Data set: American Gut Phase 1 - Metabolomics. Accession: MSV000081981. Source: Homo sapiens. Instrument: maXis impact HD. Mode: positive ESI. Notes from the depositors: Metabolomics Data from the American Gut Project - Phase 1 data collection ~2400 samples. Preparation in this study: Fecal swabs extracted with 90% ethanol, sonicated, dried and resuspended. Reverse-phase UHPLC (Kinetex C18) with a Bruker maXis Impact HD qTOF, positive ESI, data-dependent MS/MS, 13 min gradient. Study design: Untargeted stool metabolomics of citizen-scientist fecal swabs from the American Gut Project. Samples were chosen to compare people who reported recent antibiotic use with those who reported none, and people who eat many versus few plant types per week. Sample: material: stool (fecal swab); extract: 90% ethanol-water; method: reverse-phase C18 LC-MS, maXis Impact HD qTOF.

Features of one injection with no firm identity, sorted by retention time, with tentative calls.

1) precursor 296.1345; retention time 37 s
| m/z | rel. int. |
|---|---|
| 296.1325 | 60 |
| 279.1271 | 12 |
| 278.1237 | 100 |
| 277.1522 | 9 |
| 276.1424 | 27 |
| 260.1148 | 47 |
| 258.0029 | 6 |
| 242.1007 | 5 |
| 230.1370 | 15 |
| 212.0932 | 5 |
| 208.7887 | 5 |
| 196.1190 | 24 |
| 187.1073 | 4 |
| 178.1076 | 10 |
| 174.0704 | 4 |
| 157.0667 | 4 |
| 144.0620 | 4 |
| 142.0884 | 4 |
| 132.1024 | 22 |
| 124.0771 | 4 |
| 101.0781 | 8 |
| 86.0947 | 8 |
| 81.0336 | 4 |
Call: Best ion formula, uncertain: C11H22NO8+. This scan alone may not settle the call.

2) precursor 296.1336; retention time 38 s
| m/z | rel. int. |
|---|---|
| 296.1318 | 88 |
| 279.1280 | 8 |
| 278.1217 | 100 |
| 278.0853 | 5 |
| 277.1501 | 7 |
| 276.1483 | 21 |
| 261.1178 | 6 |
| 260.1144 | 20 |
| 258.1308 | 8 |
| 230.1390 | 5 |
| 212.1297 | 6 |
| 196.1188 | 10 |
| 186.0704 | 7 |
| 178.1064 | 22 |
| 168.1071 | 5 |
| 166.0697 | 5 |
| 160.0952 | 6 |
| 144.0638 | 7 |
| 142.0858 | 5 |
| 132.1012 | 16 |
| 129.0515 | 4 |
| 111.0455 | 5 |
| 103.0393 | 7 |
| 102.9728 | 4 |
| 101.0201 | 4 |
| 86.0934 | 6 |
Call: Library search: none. Candidate ion formulas, none certain: C11H22NO8+ (score 0.90, explains 35%). If right, neutral C11H21NO8, [M+H]+. If C11H22NO8+: peaks explained: 278.1217 C11H20NO7+, 178.1064 C7H16NO4+, 166.0697 C5H12NO5+, 160.0952 C7H14NO3+, 142.0858 C7H12NO2+, 132.1012 C6H14NO2+, 103.0393 C4H7O3+. Losses from the precursor: H2O to 278.1217.

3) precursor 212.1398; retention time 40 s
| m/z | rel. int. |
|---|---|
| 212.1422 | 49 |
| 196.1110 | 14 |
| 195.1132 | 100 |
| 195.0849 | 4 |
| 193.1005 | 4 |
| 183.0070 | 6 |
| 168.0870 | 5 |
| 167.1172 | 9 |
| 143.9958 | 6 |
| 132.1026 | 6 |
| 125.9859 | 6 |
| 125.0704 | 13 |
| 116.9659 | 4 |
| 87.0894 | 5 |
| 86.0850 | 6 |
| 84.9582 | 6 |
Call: Ion formula C10H18N3O2+; adduct and structure open. This scan alone may not settle the call.

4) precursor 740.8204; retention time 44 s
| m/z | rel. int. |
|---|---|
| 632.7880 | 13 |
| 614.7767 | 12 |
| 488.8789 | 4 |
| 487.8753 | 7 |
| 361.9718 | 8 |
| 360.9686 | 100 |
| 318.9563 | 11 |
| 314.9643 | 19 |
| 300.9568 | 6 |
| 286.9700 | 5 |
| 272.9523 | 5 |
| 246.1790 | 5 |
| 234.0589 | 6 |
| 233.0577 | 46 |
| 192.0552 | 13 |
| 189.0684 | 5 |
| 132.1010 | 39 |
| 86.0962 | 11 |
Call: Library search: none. Formula: undetermined. Low-mass fragments fit 132.1010 C6H14NO2+, 86.0962 C5H12N+.

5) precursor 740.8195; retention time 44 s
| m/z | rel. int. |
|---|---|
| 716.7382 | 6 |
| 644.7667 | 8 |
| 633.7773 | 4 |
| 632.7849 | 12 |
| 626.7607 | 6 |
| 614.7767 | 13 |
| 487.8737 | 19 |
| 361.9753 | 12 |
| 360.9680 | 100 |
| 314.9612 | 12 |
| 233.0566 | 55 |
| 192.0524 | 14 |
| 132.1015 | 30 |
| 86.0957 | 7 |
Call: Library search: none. Formula: undetermined. Low-mass fragments fit 132.1015 C6H14NO2+, 86.0957 C5H12N+.

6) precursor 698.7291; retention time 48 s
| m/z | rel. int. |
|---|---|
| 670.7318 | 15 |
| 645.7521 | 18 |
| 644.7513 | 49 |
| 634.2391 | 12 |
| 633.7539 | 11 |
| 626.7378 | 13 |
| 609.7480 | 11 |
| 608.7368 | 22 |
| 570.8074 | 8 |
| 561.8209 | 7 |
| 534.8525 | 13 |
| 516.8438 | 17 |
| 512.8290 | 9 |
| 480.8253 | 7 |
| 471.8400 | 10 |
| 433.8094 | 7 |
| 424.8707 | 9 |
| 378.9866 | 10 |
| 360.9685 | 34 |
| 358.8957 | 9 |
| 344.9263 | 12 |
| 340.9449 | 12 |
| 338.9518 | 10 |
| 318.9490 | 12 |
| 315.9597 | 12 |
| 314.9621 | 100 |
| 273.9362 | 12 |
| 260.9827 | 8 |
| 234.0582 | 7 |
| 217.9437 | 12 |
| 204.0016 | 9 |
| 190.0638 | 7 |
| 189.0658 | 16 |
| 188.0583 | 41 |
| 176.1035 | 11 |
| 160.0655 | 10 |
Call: Likely inorganic or metal-containing ion.

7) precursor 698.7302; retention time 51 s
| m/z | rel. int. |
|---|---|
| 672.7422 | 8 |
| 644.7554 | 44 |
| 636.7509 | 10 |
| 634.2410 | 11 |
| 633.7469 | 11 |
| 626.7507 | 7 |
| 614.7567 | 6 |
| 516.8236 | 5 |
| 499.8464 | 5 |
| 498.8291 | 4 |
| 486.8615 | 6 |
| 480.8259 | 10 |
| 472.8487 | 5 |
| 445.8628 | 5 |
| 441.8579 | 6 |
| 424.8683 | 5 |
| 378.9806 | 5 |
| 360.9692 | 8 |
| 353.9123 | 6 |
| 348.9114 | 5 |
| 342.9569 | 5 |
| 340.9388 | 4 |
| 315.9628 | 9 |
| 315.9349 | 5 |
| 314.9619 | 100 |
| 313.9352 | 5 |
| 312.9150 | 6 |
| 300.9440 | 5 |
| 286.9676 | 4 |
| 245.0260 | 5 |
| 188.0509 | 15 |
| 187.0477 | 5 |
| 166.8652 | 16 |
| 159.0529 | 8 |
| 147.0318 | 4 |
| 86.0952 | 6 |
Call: Likely inorganic or metal-containing ion.

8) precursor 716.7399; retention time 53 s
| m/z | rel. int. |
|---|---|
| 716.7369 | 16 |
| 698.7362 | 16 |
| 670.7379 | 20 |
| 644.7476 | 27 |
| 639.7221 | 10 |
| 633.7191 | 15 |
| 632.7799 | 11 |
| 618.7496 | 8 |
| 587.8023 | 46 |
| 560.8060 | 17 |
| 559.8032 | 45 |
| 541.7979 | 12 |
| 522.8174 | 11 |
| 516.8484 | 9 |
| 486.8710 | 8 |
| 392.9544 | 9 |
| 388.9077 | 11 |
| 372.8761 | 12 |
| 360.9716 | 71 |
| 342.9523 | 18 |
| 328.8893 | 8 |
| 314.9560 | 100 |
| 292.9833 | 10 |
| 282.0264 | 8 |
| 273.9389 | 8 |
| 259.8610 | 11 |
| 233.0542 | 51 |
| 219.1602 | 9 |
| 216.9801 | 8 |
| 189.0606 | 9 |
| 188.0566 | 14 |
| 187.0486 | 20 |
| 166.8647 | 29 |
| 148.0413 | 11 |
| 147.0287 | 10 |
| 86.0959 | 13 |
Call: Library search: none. Formula: undetermined. Low-mass fragments fit 147.0287 C5H7O5+, 86.0959 C5H12N+.

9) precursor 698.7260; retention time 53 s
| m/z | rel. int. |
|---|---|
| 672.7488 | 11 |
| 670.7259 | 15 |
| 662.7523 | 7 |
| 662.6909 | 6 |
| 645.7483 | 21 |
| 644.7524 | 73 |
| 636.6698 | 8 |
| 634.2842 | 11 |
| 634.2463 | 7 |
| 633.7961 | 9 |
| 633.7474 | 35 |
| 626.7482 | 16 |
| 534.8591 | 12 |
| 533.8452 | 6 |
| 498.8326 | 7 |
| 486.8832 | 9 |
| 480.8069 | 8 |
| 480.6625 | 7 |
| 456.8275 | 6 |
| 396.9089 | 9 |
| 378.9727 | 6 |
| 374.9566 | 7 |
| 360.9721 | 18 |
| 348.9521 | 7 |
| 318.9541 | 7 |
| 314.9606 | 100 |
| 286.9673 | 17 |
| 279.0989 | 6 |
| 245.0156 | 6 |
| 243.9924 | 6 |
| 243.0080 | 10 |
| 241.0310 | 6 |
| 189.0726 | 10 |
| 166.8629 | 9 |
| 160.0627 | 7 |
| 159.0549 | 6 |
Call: Likely inorganic or metal-containing ion.

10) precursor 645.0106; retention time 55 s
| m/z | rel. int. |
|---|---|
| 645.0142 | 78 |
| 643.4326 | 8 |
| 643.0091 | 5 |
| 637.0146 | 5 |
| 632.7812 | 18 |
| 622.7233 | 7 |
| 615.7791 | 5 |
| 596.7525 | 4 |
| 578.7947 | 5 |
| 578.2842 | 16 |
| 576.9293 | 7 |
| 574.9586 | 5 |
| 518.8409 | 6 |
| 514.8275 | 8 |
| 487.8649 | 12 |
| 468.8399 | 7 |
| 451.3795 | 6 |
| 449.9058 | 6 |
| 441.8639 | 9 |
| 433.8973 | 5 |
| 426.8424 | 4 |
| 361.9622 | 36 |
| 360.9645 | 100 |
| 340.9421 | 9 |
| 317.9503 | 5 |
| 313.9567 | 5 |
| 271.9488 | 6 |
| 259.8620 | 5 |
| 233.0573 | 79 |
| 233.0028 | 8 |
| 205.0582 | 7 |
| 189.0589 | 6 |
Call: Likely inorganic or metal-containing ion.

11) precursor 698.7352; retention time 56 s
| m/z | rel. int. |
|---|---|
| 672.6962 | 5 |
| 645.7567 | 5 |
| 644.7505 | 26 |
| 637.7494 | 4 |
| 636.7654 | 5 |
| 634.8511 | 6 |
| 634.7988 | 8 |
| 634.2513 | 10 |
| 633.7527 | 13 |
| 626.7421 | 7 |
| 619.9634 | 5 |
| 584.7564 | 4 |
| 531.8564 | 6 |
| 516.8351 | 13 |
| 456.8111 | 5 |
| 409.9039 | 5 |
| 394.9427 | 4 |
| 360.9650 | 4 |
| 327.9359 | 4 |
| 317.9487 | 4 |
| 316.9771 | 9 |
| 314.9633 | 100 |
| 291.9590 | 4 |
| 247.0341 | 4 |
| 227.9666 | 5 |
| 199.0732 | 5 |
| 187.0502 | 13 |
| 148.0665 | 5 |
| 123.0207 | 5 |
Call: Likely inorganic or metal-containing ion.

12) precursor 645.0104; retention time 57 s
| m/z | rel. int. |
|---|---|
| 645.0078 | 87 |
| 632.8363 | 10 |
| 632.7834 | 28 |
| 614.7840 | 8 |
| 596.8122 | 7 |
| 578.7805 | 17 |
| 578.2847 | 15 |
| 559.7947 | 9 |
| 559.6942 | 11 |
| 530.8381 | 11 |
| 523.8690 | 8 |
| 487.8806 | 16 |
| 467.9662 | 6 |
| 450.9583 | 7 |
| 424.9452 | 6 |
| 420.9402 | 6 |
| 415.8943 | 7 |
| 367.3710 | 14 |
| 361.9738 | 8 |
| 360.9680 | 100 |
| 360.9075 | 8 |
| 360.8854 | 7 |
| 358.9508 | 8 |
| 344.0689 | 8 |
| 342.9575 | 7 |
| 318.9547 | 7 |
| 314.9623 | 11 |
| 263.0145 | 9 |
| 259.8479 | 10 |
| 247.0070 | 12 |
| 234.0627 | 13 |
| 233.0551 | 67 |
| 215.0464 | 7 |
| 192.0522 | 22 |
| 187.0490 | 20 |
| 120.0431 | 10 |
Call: Likely inorganic or metal-containing ion.

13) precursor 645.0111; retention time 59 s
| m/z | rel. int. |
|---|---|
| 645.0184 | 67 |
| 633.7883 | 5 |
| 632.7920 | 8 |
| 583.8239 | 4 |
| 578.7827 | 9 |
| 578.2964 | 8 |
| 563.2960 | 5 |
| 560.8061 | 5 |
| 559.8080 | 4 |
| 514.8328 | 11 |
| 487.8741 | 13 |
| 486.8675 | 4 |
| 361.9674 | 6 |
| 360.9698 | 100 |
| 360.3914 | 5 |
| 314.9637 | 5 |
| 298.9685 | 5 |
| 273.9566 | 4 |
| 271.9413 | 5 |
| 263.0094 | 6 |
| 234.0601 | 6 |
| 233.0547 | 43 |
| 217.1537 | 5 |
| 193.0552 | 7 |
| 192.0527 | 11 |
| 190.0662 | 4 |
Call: Likely inorganic or metal-containing ion.

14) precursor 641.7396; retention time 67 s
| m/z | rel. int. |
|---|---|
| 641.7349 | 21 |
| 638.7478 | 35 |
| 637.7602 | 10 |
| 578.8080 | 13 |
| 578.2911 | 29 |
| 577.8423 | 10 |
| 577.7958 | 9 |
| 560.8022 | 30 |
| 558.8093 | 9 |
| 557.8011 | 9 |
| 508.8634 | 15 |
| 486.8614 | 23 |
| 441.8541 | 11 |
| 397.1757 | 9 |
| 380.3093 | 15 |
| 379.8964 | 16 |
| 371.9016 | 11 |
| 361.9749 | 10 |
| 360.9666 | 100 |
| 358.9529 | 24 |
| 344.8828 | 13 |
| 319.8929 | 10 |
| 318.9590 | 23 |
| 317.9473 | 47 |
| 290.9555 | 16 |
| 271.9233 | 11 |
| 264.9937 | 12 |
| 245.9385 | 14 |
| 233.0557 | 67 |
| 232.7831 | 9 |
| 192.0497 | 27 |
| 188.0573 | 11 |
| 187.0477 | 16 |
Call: Likely inorganic or metal-containing ion.

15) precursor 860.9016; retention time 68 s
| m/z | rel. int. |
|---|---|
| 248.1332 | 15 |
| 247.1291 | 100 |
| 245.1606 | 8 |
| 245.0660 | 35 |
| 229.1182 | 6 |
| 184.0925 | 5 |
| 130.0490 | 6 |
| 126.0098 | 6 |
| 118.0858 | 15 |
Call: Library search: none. Formula: undetermined. Low-mass fragments fit 130.0490 C5H8NO3+, 118.0858 C5H12NO2+.

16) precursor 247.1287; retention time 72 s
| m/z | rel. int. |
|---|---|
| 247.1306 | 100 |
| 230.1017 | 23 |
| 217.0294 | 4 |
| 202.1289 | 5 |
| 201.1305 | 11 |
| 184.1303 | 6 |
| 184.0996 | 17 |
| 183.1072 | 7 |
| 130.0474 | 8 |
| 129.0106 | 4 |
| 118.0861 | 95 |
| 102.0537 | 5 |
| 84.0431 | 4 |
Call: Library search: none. Candidate ion formulas, none certain: C10H19N2O5+ (score 0.94, explains 36%). If right, neutral C10H18N2O5, [M+H]+. If C10H19N2O5+: fragment formulas: 230.1017 C10H16NO5+, 118.0861 C5H12NO2+, 102.0537 C4H8NO2+, 84.0431 C4H6NO+. Losses from the precursor: NH3 to 230.1017, C5H7NO3 to 118.0861.
